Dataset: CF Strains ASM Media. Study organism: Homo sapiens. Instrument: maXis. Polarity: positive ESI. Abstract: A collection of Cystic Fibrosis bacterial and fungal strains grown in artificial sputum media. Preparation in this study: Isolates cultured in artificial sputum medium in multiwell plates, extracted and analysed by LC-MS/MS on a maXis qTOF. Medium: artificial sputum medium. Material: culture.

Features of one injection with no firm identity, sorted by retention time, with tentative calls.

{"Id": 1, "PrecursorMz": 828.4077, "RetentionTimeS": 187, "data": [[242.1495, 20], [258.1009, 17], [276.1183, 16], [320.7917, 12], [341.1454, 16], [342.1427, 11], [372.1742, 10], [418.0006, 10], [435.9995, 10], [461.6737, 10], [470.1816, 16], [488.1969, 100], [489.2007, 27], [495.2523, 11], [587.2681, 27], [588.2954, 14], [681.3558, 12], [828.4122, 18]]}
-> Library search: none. No formula scored well.

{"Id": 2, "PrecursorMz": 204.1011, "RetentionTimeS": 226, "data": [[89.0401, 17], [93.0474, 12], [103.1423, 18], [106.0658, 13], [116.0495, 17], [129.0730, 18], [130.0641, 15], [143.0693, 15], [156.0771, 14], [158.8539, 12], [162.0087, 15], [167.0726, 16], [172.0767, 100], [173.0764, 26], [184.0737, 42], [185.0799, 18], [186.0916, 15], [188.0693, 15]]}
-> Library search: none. No formula scored well. Neutral losses: H2O to 186.0916. Low-mass fragments fit 116.0495 C8H6N+, 106.0658 C7H8N+.

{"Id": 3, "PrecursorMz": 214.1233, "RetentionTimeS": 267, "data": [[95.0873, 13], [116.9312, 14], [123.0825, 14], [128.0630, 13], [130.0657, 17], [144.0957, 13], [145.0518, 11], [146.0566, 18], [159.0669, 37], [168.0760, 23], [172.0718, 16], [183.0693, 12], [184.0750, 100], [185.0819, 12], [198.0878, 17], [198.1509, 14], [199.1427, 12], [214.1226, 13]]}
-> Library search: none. Tentative formulas, best first: C14H16NO+ (37% of fragment height). The first would be C14H15NO as [M+H]+. Assuming C14H16NO+: fragment formulas: 184.0750 C12H10NO+, 130.0657 C9H8N+.

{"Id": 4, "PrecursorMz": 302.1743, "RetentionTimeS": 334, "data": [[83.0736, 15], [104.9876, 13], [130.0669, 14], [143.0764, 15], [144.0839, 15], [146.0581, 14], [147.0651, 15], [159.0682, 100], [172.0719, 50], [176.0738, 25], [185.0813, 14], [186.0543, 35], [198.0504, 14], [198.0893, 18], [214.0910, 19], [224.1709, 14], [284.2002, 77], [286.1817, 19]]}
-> Best ion formula, uncertain: C18H24NO3+. Much of the strong signal is not assigned to this ion.

{"Id": 5, "PrecursorMz": 704.5204, "RetentionTimeS": 418, "data": [[77.9515, 9], [95.0902, 8], [113.1342, 8], [155.0709, 9, "C8H11O3+"], [184.0741, 100, "C5H15NO4P+"], [184.1121, 11, "C13H14N+"], [240.2471, 8], [251.2336, 8], [309.2061, 11, "C18H29O4+"], [313.2655, 8], [319.2184, 9], [326.2694, 13, "C19H36NO3+"], [341.2010, 9], [407.1789, 15], [563.5042, 37, "C36H67O4+ (loss of C2H8NO4P)"], [564.5059, 15], [644.0222, 8], [645.2890, 8]]}
-> Best ion formula, uncertain: C38H75NO8P+. (p = 0.81)

{"Id": 6, "PrecursorMz": 768.5551, "RetentionTimeS": 558, "data": [[120.9659, 19], [133.1036, 18], [146.9815, 17], [164.0058, 13], [184.0728, 100, "C5H15NO4P+"], [195.0044, 19, "C5H8O6P+"], [199.1388, 18], [274.2314, 13], [341.2992, 19], [342.3117, 18], [407.3164, 32, "C25H43O4+"], [408.3152, 19], [623.5057, 19], [624.5057, 37], [625.5184, 24], [627.5366, 40, "C41H71O4+ (loss of C2H8NO4P)"], [630.5493, 20, "C40H72NO4+ (loss of C3H7O4P)"], [723.4818, 13]]}
-> Best ion formula, uncertain: C43H79NO8P+. (p = 0.74)

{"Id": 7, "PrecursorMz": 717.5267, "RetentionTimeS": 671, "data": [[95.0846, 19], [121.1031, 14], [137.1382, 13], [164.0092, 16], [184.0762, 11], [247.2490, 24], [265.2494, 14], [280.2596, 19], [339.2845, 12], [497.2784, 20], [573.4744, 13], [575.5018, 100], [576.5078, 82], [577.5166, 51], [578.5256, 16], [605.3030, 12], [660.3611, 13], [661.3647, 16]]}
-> Best ion formula, uncertain: C39H75NO8P+. What was isolated is the M+1 isotope of that ion. (p = 0.84)
